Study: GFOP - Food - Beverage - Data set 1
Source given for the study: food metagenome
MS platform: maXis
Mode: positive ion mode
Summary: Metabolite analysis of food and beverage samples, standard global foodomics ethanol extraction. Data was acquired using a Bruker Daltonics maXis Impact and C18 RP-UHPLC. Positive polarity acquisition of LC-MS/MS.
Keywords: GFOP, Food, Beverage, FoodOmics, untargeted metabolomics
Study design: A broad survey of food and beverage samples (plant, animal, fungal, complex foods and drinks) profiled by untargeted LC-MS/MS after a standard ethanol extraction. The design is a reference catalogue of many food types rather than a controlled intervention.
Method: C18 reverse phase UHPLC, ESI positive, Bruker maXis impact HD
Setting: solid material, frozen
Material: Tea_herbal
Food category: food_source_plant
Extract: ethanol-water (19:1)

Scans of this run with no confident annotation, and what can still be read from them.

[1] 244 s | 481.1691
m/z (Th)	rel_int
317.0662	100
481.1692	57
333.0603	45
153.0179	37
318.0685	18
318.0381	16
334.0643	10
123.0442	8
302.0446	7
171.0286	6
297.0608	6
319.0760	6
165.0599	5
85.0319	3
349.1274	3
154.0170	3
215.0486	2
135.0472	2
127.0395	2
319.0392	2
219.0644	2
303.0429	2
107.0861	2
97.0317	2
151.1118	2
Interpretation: Best ion formula, uncertain: C21H30NaO11+. Another ion of the same compound would help confirm this.

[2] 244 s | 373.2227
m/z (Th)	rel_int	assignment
135.1168	100	C10H15+
193.1576	75
109.1019	60	C8H13+
211.1693	55	C13H23O2+
175.1494	48
137.0962	42	C9H13O+
179.0704	42	C10H11O3+
133.1016	35	C10H13+
151.1486	32	C11H19+
147.0444	30	C9H7O2+
107.0874	21
151.1108	21
149.1327	18	C11H17+
119.0861	16	C9H11+
161.0594	15	C10H9O2+
123.0807	13	C8H11O+
153.1285	13
109.0655	12	C7H9O+
123.1174	11	C9H15+
136.1214	10
137.0614	10
95.0857	10	C7H11+
212.1716	9
139.1120	8	C9H15O+
165.1625	8
194.1622	7
138.1011	7
99.0810	7	C6H11O+
110.1049	6
133.0650	6	C9H9O+
121.1035	6
152.1536	5
113.0965	5	C7H13O+
127.0386	5	C6H7O3+
180.0717	5
93.0693	4	C7H9+
Interpretation: Likely formula C19H32O7 ([M+H]+, ion C19H33O7+). Confidence 0.95.
Ranked candidates for C19H32O7 [M+H]+: 0.12 CC1=CC(=O)CC(C)(C)C1CCC(C)OC1OC(CO)C(O)C(O)C1O | 0.88 none of these

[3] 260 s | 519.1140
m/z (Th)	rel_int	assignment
271.0606	100	C15H11O5+
193.0491	17	C10H9O4+
272.0642	15
163.0388	7	C9H7O3+
273.0683	2
177.0546	2
207.0648	1
137.0601	1
519.1104	1	C24H23O13+ (precursor)
167.0717	1
Interpretation: [M+H]+ of C24H22O13; a weak lead is Malonylgenistin, O=C(O)CC(=O)OCC1OC(Oc2cc(O)c3c(=O)c(-c4ccc(O)cc4)coc3c2)C(O)C(O)C1O or something close to it. Confidence 0.68.
Ranked candidates: 0.10 Malonylgenistin, O=C(O)CC(=O)OCC1OC(Oc2cc(O)c3c(=O)c(-c4ccc(O)cc4)coc3c2)C(O)C(O)C1O as [M+H]+ | 0.05 Pelargonidin 3-O-(6-O-malonyl-glucoside), O=C(O)CC(=O)OCC1OC(Oc2cc3c(O)cc(O)cc3[o+]c2-c2ccc(O)cc2)C(O)C(O)C1O as [M]+ | 0.85 none of these

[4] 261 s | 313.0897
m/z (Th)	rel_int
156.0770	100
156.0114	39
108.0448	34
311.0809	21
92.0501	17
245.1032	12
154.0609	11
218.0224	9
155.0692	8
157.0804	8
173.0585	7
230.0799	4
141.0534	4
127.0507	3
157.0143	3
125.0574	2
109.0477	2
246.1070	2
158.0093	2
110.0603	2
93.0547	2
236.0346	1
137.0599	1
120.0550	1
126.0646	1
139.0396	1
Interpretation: Fragments with one fitting formula: 156.0770 C6H10N3O2+, 154.0609 C6H8N3O2+, 108.0448 C6H6NO+, 92.0501 C6H6N+.

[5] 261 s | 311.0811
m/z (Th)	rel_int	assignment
156.0770	100	C6H10N3O2+ from *Nc1cc(OC)nc(OC)n1
156.0115	37	C6H6NO2S+ from *S(=O)(=O)c1ccc(N)cc1
108.0449	36	C6H6NO+
311.0811	19	C12H15N4O4S+ (precursor)
92.0503	18	C6H6N+ from *c1ccc(N)cc1
245.1030	11	C12H13N4O2+ loss of H2O2S
154.0609	10	C6H8N3O2+ from *Nc1cc(OC)nc(OC)n1
218.0228	8	C6H8N3O4S+ from *S(=O)(=O)Nc1cc(OC)nc(OC)n1
155.0688	8
173.0588	7
157.0796	6
141.0532	5
230.0797	4
127.0506	4
157.0142	2
125.0582	2
109.0484	2
110.0604	2
93.0552	2
158.0078	2
120.0562	1
246.1069	1
126.0653	1
140.0438	1
Interpretation: [M+H]+ of C12H14N4O4S, probably Sulfadimethoxine, COc1cc(NS(=O)(=O)c2ccc(N)cc2)nc(OC)n1. Class: Benzene and substituted derivatives. Confidence 0.79.
Ranked candidates for C12H14N4O4S [M+H]+: 0.79 Sulfadimethoxine, COc1cc(NS(=O)(=O)c2ccc(N)cc2)nc(OC)n1 | 0.09 sulphamoprine, COc1cc(OC)nc(NS(=O)(=O)c2ccc(N)cc2)n1 | 0.05 Sulfadoxine, COc1ncnc(NS(=O)(=O)c2ccc(N)cc2)c1OC | 0.07 none of these

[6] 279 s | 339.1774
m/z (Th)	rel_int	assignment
339.1780	100	C16H28NaO6+ (precursor)
209.1151	47	C10H18NaO3+
177.0543	11	C10H9O3+
145.0291	10	C9H5O2+
210.1176	6
153.0524	4	C6H10NaO3+
165.0904	4	C10H13O2+
323.1815	3
117.0311	2	C6H6NaO+
125.0957	2	C8H13O+
107.0825	2
337.2021	2
97.0301	2
207.0678	2
109.1007	2	C8H13+
Interpretation: Best ion formula, uncertain: C16H28NaO6+. Confidence 0.85.

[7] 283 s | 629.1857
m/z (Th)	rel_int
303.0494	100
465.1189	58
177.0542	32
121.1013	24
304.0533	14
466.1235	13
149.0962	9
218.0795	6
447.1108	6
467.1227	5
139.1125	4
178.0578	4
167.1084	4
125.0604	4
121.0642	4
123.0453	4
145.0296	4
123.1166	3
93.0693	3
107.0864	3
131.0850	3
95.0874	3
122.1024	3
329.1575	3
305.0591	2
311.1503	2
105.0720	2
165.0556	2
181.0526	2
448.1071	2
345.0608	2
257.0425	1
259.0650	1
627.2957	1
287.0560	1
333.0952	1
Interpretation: Fragments with one fitting formula: 149.0962 C10H13O+, 121.1013 C9H13+.

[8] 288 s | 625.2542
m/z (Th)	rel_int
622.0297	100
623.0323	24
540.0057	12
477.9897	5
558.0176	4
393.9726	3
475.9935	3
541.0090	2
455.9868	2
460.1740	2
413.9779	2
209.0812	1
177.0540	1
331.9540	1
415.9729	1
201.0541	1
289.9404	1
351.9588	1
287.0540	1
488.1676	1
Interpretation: Best ion formula, uncertain: C36H37N2O8+. Much of the strong signal is not assigned to this ion.

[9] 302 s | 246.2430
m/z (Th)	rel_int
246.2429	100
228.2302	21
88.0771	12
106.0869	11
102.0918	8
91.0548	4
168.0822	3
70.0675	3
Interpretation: Composition C14H32NO2+; not identified further. A better scan would help confirm this.

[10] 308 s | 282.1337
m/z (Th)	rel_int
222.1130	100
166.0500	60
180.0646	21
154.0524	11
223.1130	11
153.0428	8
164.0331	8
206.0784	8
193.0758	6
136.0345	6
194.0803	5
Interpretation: Candidate ion formulas, none certain: C14H20NO5+ (46% of fragment height). Assuming C14H20NO5+: peaks explained: 222.1130 C12H16NO3+, 166.0500 C8H8NO3+. Precursor loses C2H4O2 to 222.1130.

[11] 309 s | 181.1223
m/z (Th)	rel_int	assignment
135.1166	100	C10H15+ loss of CH2O2
107.0861	100	C8H11+ loss of C3H6O2
163.1114	68	C11H15O+ loss of H2O
93.0704	66	C7H9+ loss of C4H8O2
121.1016	56	C9H13+ loss of C2H4O2
181.1226	53	C11H17O2+ (precursor)
105.0708	53	C8H9+ loss of C3H8O2
91.0549	46	C7H7+ loss of C4H10O2
145.1007	46	C11H13+ loss of 2 H2O
95.0862	32	C7H11+ loss of C4H6O2
105.0452	31
119.0857	29	C9H11+ loss of C2H6O2
121.0646	29	C8H9O+ loss of C3H8O
120.0944	21	C9H12+•
79.0556	20
130.0794	19
139.0784	15
119.0596	14
77.0393	13	C6H5+
106.0762	13
97.0660	12
148.0863	12
136.1203	12
111.0434	10	C6H7O2+ loss of C5H10
109.1035	10
95.0492	10	C6H7O+ loss of C5H10O
117.0698	9	C9H9+ loss of C2H8O2
135.0779	9
122.1039	9
123.0808	8	C8H11O+ loss of C3H6O
111.0817	8
125.0603	8	C7H9O2+ loss of C4H8
133.0788	8
107.0483	7
67.0549	7	C5H7+
108.0906	7
Interpretation: [M+H]+ of C11H16O2, probably Dihydroactinidiolide, CC1(C)CCCC2(C)OC(=O)C=C12. Confidence 0.80.
Ranked candidates for C11H16O2 [M+H]+: 0.80 Dihydroactinidiolide, CC1(C)CCCC2(C)OC(=O)C=C12 | 0.20 none of these

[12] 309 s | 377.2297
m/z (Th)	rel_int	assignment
377.2302	100	C20H34NaO5+ (precursor)
181.1223	12	C11H17O2+
195.0888	4
Interpretation: Likely formula C20H34O5 ([M+Na]+, ion C20H34NaO5+). Another ion of the same compound would help confirm this. Confidence 0.76.

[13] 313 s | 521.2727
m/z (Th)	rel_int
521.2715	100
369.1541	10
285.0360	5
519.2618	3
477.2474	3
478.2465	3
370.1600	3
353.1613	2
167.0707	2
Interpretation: Best ion formula, uncertain: C26H42NaO9+.

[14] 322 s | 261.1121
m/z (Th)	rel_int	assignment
131.0491	100	C9H7O+
189.0546	85	C11H9O3+ loss of C4H8O
132.0520	11
159.0435	10	C10H7O2+
190.0594	9
103.0554	8
177.0540	4
161.0590	3
191.0627	2
201.0539	2
117.0691	2
243.1021	2
129.0734	2
145.0666	2
160.0500	2
187.0405	2
155.0845	2
133.0614	2
162.0654	2
213.0565	1
131.0029	1
173.0580	1
187.1126	1
175.0396	1
147.0416	1
155.0643	1
Interpretation: [M+H]+ of C15H16O4; a weak lead is Isomeranzin, COc1ccc2ccc(=O)oc2c1CC(=O)C(C)C or something close to it. Class: Coumarins and derivatives. Confidence 0.56.
Ranked candidates: 0.13 Meranzin, COc1ccc2ccc(=O)oc2c1CC(O)C(C)(C)O as [M+H-H2O]+ | 0.09 Isomeranzin, COc1ccc2ccc(=O)oc2c1CC(=O)C(C)C as [M+H]+ | 0.08 Meranzin, COc1ccc2ccc(=O)oc2c1CC1OC1(C)C as [M+H]+ | 0.70 none of these

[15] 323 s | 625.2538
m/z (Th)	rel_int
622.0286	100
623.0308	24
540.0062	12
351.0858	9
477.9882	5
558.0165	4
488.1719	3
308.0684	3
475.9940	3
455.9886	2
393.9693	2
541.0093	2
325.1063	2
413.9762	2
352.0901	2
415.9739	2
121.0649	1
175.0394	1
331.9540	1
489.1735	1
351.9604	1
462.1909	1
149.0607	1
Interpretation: Best ion formula, uncertain: C36H37N2O8+. Much of the strong signal is not assigned to this ion.

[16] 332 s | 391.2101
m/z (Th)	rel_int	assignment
391.2080	100	C20H32NaO6+ (precursor)
191.1042	7	C10H16NaO2+
275.1253	6	C14H20NaO4+
225.1137	6
209.1158	5	C10H18NaO3+
363.1950	5
Interpretation: Best ion formula, uncertain: C20H32NaO6+. Confidence 0.54.
